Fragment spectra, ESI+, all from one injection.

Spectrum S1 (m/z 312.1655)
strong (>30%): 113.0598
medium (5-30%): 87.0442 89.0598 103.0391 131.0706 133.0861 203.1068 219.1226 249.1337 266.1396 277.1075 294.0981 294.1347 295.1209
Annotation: Tentative composition C12H26NO8+. Confidence 0.54. tR 3.5 min.
Peak formulas, by exact mass: 87.0442 = C4H7O2+; 89.0598 = C4H9O2+; 103.0391 = C4H7O3+; 113.0598 = C6H9O2+; 131.0706 = C6H11O3+; 133.0861 = C6H13O3+; 219.1226 = C10H19O5+; 249.1337 = C11H21O6+

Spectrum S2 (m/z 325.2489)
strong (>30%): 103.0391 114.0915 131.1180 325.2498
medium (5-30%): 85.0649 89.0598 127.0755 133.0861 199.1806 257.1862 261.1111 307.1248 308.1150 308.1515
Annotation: Tentative composition C18H33N2O3+. Confidence 0.80. tR 4.0 min.
Peak formulas, by exact mass: 85.0649 = C5H9O+; 103.0391 = C4H7O3+; 114.0915 = C6H12NO+; 127.0755 = C7H11O2+; 131.1180 = C6H15N2O+; 199.1806 = C11H23N2O+; 257.1862 = C13H25N2O3+; 325.2498 = C18H33N2O3+ precursor

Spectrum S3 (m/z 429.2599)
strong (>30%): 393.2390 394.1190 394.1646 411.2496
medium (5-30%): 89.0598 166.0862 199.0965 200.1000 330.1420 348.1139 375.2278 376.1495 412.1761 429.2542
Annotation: C21H37N2O7+; most likely C21H36N2O7 as [M+H]+. No structure assigned. Confidence 0.84. tR 4.0 min.
Peak formulas, by exact mass: 89.0598 = C4H9O2+; 166.0862 = C9H12NO2+; 199.0965 = C10H15O4+; 330.1420 = C14H22N2O7+•; 375.2278 = C21H31N2O4+; 393.2390 = C21H33N2O5+; 411.2496 = C21H35N2O6+

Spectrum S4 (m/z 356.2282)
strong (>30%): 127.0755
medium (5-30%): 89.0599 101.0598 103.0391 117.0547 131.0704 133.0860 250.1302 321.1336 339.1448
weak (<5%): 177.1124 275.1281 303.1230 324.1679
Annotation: C15H34NO8+; most likely C15H30O8 as [M+NH4]+. No structure assigned. Confidence 0.89. tR 4.4 min.
Peak formulas, by exact mass: 89.0599 = C4H9O2+; 101.0598 = C5H9O2+; 103.0391 = C4H7O3+; 117.0547 = C5H9O3+; 127.0755 = C7H11O2+; 131.0704 = C6H11O3+; 133.0860 = C6H13O3+; 177.1124 = C8H17O4+

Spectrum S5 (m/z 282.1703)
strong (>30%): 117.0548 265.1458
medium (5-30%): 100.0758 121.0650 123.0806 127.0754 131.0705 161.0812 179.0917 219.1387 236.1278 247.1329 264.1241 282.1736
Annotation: The ion is C15H24NO4+. This scan alone may not settle the call. Confidence 0.96. tR 4.4 min.
Peak formulas, by exact mass: 100.0758 = C5H10NO+; 117.0548 = C5H9O3+; 121.0650 = C8H9O+; 123.0806 = C8H11O+; 127.0754 = C7H11O2+; 131.0705 = C6H11O3+; 161.0812 = C7H13O4+; 219.1387 = C14H19O2+; 236.1278 = C13H18NO3+; 247.1329 = C15H19O3+; 282.1736 = C15H24NO4+ precursor

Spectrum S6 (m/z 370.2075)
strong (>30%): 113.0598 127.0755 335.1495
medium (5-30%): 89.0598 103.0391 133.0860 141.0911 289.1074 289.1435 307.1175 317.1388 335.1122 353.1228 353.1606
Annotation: Tentative composition C15H32NO9+. Confidence 0.64. tR 4.6 min.
Peak formulas, by exact mass: 89.0598 = C4H9O2+; 103.0391 = C4H7O3+; 113.0598 = C6H9O2+; 127.0755 = C7H11O2+; 133.0860 = C6H13O3+; 141.0911 = C8H13O2+

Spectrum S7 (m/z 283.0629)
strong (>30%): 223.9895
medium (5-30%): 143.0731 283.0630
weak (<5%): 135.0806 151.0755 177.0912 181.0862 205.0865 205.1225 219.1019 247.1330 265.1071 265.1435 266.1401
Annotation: Tentative composition C13H18BrN2+. What was isolated is the M+2 isotope of that ion. tR 5.1 min.

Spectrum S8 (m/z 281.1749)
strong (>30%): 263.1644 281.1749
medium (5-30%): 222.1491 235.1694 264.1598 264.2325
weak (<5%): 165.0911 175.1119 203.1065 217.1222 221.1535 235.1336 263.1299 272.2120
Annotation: C16H25O4+; most likely C16H24O4 as [M+H]+. No structure assigned. Confidence 0.90. tR 5.3 min.
Peak formulas, by exact mass: 165.0911 = C10H13O2+; 175.1119 = C12H15O+; 203.1065 = C13H15O2+; 217.1222 = C14H17O2+; 221.1535 = C14H21O2+; 235.1336 = C14H19O3+; 235.1694 = C15H23O2+; 263.1644 = C16H23O3+; 281.1749 = C16H25O4+ precursor

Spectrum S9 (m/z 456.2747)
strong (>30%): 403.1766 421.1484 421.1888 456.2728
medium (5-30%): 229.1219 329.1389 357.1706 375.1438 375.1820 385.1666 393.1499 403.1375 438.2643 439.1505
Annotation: The ion is C27H38NO5+. tR 5.6 min.

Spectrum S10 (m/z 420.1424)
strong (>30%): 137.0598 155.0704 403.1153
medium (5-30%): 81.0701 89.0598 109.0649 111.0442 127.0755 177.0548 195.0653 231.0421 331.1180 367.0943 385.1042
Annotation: Tentative composition C19H27KNO7+. This ion alone may not settle the call. Confidence 0.76. tR 5.7 min.
Peak formulas, by exact mass: 81.0701 = C6H9+; 89.0598 = C4H9O2+; 109.0649 = C7H9O+; 111.0442 = C6H7O2+; 127.0755 = C7H11O2+; 137.0598 = C8H9O2+; 155.0704 = C8H11O3+; 177.0548 = C10H9O3+; 195.0653 = C10H11O4+; 231.0421 = C11H12KO3+; 331.1180 = C18H19O6+; 367.0943 = C19H20KO5+; 385.1042 = C19H22KO6+; 403.1153 = C19H24KO7+

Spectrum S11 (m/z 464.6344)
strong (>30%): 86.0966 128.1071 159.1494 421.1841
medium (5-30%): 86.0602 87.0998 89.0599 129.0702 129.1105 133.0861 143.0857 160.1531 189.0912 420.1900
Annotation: Fragments with one fitting formula: 159.1494 C8H19N2O+, 143.0857 C11H11+, 133.0861 C6H13O3+, 129.0702 C10H9+, 128.1071 C7H14NO+, 89.0599 C4H9O2+, 86.0966 C5H12N+, 86.0602 C4H8NO+. Often a marker: 86.0966 (leucine or isoleucine immonium); isomers are possible. Formula: undetermined. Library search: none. tR 5.9 min.

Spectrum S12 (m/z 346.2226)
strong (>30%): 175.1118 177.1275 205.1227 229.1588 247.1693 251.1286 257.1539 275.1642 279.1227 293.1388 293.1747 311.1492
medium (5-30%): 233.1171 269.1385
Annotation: C17H32NO6+; most likely C17H28O6 as [M+NH4]+. No structure assigned. Confidence 0.84. tR 6.1 min.
Peak formulas, by exact mass: 175.1118 = C12H15O+; 177.1275 = C12H17O+; 229.1588 = C16H21O+; 233.1171 = C14H17O3+; 247.1693 = C16H23O2+; 251.1286 = C14H19O4+; 257.1539 = C17H21O2+; 269.1385 = C14H21O5+; 275.1642 = C17H23O3+; 293.1747 = C17H25O4+

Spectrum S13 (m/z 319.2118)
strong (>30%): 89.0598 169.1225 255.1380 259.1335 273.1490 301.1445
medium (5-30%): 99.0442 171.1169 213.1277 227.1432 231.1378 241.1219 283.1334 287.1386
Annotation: C16H31O6+; most likely C16H30O6 as [M+H]+. No structure assigned. Confidence 0.89. tR 6.3 min.
Peak formulas, by exact mass: 89.0598 = C4H9O2+; 99.0442 = C5H7O2+; 169.1225 = C10H17O2+; 171.1169 = C13H15+; 231.1378 = C15H19O2+

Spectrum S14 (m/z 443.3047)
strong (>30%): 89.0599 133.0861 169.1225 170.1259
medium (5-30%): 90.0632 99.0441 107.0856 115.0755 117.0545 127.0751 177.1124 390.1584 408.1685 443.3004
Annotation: Tentative composition C20H44NO9+. What was isolated is the M+1 isotope of that ion. Confidence 0.60. tR 6.5 min.

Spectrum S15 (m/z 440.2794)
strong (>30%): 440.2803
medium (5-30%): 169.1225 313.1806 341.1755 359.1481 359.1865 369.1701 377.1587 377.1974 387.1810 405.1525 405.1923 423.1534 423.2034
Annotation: Fragments with one fitting formula: 169.1225 C10H17O2+. Formula: undetermined. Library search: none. tR 6.6 min.

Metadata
Source given for the study: Ocean Environmental Samples
MS platform: Q Exactive
Sample metadata: method: Q Exactive
Dataset: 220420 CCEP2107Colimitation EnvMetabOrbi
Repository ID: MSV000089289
